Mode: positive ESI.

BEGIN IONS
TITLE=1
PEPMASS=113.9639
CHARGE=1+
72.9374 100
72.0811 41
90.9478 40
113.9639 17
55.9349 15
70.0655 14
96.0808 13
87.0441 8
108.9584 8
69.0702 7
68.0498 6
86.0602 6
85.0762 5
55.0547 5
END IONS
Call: Reads as iron adduct ion (FeC2H4NO+). This scan alone may not settle the call. Confidence 0.95. RT 9.9 min.

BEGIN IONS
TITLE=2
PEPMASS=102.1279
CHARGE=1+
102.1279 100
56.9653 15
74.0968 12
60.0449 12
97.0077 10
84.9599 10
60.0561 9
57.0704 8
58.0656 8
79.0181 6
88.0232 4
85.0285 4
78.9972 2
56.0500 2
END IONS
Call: Likely formula C6H15N ([M+H]+, ion C6H16N+). RT 9.9 min.

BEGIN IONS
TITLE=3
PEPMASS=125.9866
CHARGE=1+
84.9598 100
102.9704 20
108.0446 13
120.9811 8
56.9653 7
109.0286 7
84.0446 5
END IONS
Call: Reads as calcium adduct ion (CaC3H4NO2+). Confidence 0.65. RT 10.0 min.

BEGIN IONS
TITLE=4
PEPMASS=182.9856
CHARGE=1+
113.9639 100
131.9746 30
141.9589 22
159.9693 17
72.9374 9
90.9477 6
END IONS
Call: Reads as inorganic or metal-containing ion. Confidence 0.80. RT 10.0 min.

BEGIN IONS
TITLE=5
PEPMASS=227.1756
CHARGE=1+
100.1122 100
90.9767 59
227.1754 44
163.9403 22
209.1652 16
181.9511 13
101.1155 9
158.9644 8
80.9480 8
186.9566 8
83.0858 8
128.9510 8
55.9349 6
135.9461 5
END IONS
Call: Tentative composition C12H23N2O2+. Confidence 0.81. RT 9.9 min.
Possible structures for C12H22N2O2 [M+H]+ (probability): 1,8-diazacyclotetradecane-2,7-dione, O=C1CCCCC(=O)NCCCCCCN1, p=25%; other, p=75%
Peaks: 227.1754: C12H23N2O2+ (precursor); 209.1652: C12H21N2O+ loss of H2O; 100.1122: C6H14N+; 83.0858: C6H11+

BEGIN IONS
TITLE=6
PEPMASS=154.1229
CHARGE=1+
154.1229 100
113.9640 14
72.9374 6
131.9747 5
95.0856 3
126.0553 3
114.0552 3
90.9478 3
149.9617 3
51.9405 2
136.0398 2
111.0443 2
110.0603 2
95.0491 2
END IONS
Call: Tentative composition C9H16NO+. This scan alone may not settle the call. RT 9.9 min.

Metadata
Source: Homo sapiens
Instrument: Q Exactive
Preparation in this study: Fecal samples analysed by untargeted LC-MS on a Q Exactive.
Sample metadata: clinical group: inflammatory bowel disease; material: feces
Dataset: IBD Stool Samples Metabolomics
MassIVE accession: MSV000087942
